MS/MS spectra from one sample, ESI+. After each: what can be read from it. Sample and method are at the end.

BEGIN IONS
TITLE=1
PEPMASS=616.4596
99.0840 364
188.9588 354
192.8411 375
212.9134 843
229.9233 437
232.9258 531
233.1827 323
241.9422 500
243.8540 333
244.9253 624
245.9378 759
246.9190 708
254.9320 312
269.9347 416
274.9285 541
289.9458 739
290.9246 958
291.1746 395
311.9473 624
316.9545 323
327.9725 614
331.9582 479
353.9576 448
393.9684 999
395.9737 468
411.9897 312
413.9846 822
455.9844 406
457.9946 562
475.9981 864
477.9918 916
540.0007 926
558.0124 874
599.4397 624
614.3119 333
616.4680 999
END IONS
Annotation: Ion formula probably C30H66NO11+. This scan alone may not settle the call. Some main peaks are unassigned, so the spectrum may be mixed. Observed at 289 s.

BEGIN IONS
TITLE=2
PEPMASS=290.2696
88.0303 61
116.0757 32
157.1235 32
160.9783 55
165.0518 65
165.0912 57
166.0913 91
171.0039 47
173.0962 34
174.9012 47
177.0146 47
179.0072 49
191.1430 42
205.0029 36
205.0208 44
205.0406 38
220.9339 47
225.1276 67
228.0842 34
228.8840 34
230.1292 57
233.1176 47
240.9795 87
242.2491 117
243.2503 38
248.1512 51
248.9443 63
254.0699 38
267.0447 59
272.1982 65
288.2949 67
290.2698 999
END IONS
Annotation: Ion formula probably C16H36NO3+. This scan alone may not settle the call. Observed at 280 s.

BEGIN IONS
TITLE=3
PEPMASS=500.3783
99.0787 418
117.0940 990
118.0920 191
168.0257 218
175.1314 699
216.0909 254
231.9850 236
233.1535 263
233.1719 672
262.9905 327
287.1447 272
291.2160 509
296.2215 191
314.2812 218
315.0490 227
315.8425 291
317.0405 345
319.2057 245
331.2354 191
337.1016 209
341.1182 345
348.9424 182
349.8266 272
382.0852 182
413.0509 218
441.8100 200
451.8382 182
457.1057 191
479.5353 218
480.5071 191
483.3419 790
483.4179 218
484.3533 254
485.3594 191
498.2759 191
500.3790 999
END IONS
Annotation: Ion formula probably C24H54NO9+. Some main peaks are unassigned, so the spectrum may be mixed. Observed at 254 s.

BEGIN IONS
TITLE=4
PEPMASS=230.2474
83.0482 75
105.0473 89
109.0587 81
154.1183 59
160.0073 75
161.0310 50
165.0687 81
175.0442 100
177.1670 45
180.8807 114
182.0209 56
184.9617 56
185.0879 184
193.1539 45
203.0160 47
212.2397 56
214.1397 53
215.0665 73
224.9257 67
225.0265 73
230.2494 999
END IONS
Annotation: Ion formula probably C14H32NO+. This scan alone may not settle the call. Observed at 278 s.

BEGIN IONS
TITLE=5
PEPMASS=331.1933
83.0823 68
95.0820 56
121.0184 54
149.0598 999 C9H9O2+
150.0591 47
155.0843 59
165.1137 52
181.0263 59
185.1007 87
196.1114 82
203.0624 47
203.1046 230
203.9889 56
204.1141 73
205.1070 75
207.9497 59
214.1010 56
219.9879 56
221.9508 49
227.1335 40
243.0333 40
253.1487 59
255.8901 54
265.0215 42
267.1732 40
268.0544 87
272.0793 63
302.0938 75
302.9734 49
306.0656 45
310.0726 66
327.0746 54
327.1625 75
329.0942 52
329.1179 52
331.1886 535 precursor
END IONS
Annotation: Ion C20H27O4+, likely [M+H]+ of C20H26O4; structure open. This scan alone may not settle the call. Estimated probability 0.71. Observed at 252 s.

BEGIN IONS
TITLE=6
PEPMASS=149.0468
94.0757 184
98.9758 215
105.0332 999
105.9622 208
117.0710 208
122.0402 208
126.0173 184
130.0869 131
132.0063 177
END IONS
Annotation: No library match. Candidate ion formulas, none certain: C6H5N4O+ (score 0.33, explains 32%). Observed at 247 s.

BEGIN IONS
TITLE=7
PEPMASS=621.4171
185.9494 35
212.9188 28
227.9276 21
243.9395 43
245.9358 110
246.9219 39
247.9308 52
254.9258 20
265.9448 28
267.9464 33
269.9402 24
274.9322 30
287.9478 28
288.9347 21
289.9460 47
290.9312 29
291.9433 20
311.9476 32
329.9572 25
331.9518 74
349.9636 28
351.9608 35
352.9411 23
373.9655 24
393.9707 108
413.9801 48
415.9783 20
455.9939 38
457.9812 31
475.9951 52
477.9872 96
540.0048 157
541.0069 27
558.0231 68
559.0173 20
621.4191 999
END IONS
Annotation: Ion formula C30H62NaO11+; adduct and structure open. Another ion of the same compound would help confirm this. Observed at 290 s.

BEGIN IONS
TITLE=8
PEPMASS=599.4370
99.0800 61 C6H11O+
115.0723 134
117.0918 999 C6H13O2+
117.1390 36
118.0957 36
157.1189 60
174.1265 43
175.1340 538 C9H19O3+
176.1345 45
188.0998 42
196.9989 40
233.1747 295 C12H25O4+
234.1817 117
235.1812 43
252.1798 36
291.2310 113 C19H31O2+
292.2234 88
310.2373 57
313.0147 36
338.3094 47
341.0586 49
348.6806 42
350.2482 42
365.4101 46
367.2351 42 C17H35O8+
373.1869 42
383.9276 53
407.3005 49 C21H43O7+
418.0819 40
465.3319 40
495.1178 47
517.7559 40
519.1175 42
540.9909 52
597.0612 38
599.4341 145 precursor
END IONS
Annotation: [M+H]+ of C30H62O11; best candidate, uncertain: PPG (10), CC(O)COC(C)COC(C)COC(C)COC(C)COC(C)COC(C)COC(C)COC(C)COC(C)CO. Class: Organooxygen compounds. Estimated probability 0.52. Observed at 291 s.
Possible structures for C30H62O11 [M+H]+ (probability): PPG (10), CC(O)COC(C)COC(C)COC(C)COC(C)COC(C)COC(C)COC(C)COC(C)COC(C)CO 52% | CC(O)COC(C)COC(C)COC(C)COC(C)COCC(C)OCC(C)OCC(C)OCC(C)OCC(C)O 17% | other 31%

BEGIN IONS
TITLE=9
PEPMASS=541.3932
99.0806 63 C6H11O+
117.0904 999 C6H13O2+
162.9968 88
175.1382 206
231.1570 58
233.1788 151
239.0486 55
261.0640 107
265.9421 77
267.0722 69
269.0455 52
291.2159 121 C15H31O5+
292.2218 72
292.9187 63
296.9182 66
308.0513 55
331.9792 63
337.1059 116
337.9212 102
367.0591 58
368.1609 88
380.9760 77
404.9570 58
414.9115 66
417.8369 58
428.4648 72
441.0706 91
441.9818 66
458.9564 66
470.1323 116
481.0477 55
490.9785 55
493.9872 50
508.5613 66
515.0056 72
517.0329 52
END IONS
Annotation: Ion formula probably C27H57O10+. Estimated probability 0.58. Observed at 274 s.
Possible structures for C27H56O10 [M+H]+ (probability): PPG (9), CC(O)COC(C)COC(C)COC(C)COC(C)COC(C)COC(C)COC(C)COC(C)CO 40% | other 60%

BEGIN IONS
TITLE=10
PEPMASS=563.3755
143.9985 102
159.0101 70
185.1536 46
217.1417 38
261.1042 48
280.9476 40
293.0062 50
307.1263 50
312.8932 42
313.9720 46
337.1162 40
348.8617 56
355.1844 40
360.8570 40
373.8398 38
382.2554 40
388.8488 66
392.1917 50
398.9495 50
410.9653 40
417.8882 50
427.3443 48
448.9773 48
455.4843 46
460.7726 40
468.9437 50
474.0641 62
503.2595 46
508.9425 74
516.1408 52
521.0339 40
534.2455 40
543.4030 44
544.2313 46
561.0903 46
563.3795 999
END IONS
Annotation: Ion formula C27H56NaO10+; adduct and structure open. Another ion of the same compound would help confirm this. Observed at 270 s.

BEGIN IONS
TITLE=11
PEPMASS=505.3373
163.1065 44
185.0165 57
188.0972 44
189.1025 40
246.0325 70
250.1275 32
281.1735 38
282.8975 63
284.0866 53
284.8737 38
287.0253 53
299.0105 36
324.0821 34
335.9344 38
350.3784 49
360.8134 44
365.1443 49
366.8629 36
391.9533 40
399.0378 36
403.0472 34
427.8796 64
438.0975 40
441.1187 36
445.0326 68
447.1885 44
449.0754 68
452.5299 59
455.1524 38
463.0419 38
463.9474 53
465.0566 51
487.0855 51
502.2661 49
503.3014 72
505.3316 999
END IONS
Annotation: Ion formula probably C24H50NaO9+. Another ion of the same compound would help confirm this. Observed at 252 s.

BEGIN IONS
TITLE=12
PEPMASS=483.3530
99.0432 90 C5H7O2+
117.0913 999 C6H13O2+
131.0172 70
138.0939 73
140.9943 87
162.1161 73
164.0395 77
173.0198 87
173.1208 150
175.1341 500 C9H19O3+
206.9784 70
233.1800 186
234.1802 156
246.9176 90
253.1166 120
255.9821 80
288.9155 97
318.8719 83
337.0535 70
337.1003 273
338.0990 180
341.9349 90
349.2737 127 C22H37O3+
355.2115 93
363.0784 70
366.8372 137
379.0974 127
387.1287 90
397.9719 127
403.3325 90
421.9599 70
425.2624 70
454.0404 127
466.0508 80
467.2747 87
483.3501 190 precursor
END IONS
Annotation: [M+H]+ of C24H50O9, probably PPG (8), CC(O)COC(C)COC(C)COC(C)COC(C)COC(C)COC(C)COC(C)CO. Class: Organooxygen compounds. Estimated probability 0.83. Observed at 255 s.
Possible structures for C24H50O9 [M+H]+ (probability): PPG (8), CC(O)COC(C)COC(C)COC(C)COC(C)COC(C)COC(C)COC(C)CO 83% | CC(O)COC(C)COC(C)COC(C)COCC(C)OCC(C)OCC(C)OCC(C)O 5% | other 12%

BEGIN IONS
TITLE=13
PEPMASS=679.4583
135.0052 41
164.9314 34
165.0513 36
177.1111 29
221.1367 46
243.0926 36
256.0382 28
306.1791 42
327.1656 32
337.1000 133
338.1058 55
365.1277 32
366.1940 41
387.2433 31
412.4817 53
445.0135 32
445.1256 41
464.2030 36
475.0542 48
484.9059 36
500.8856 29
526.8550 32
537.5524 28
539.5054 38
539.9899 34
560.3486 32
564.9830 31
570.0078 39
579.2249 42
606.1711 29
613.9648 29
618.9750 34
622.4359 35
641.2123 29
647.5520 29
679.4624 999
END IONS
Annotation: Ion formula probably C33H68NaO12+. Another ion of the same compound would help confirm this. Observed at 305 s.

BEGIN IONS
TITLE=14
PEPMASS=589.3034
148.0057 96
164.0833 116
177.0201 106
196.0972 202 C10H14NO3+
208.9449 93
215.0292 93 C7H7N2O6+
221.0271 100
281.9924 113
302.9256 83
318.1336 86 C17H20NO5+
333.1802 166 C18H25N2O4+
336.1242 90 C20H18NO4+
337.1062 86 C20H17O5+
343.1675 999
346.1936 106 C22H24N3O+
348.2081 186 C22H26N3O+
349.1743 96 C18H25N2O5+
392.1918 110
405.1891 146
406.2246 103 C22H32NO6+
410.2402 86
434.1038 86
440.0238 106
459.2028 110 C26H27N4O4+
464.1684 156
464.2204 176
465.1809 106 C24H25N4O6+
465.2162 159
466.2321 86 C26H32N3O5+
483.0259 110
488.8857 113
497.7268 90
571.6580 93
581.9951 120
587.2791 126
589.2994 607 precursor
END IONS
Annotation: [M+H]+ of C33H40N4O6; best candidate, uncertain: C=CC1=C(C)C(CC2=NC(=Cc3[nH]c(CC4NC(=O)C(C)=C4CC)c(C)c3CCC(=O)O)C(CCC(=O)O)=C2C)NC1=O. This scan alone may not settle the call. Estimated probability 0.62. Observed at 245 s.
Possible structures for C33H40N4O6 [M+H]+ (probability): C=CC1=C(C)C(CC2=NC(=Cc3[nH]c(CC4NC(=O)C(C)=C4CC)c(C)c3CCC(=O)O)C(CCC(=O)O)=C2C)NC1=O 62% | other 38%

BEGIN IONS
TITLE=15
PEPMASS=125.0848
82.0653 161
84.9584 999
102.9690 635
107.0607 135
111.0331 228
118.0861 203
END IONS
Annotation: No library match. No formula scored well. By mass alone: 82.0653 C5H8N+. Observed at 250 s.

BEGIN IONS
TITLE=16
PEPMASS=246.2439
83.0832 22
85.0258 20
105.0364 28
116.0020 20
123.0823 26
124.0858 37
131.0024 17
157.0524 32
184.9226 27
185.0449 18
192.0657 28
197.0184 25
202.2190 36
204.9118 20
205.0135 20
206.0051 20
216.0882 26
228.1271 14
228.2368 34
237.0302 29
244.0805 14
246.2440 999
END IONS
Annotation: Ion formula probably C14H32NO2+. This scan alone may not settle the call. Observed at 235 s.

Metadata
MS platform: impact
Sample: run type: blank; method: C18 reverse phase, ESI positive, Maxis Impact HD
Data set: Malawi Legume Study
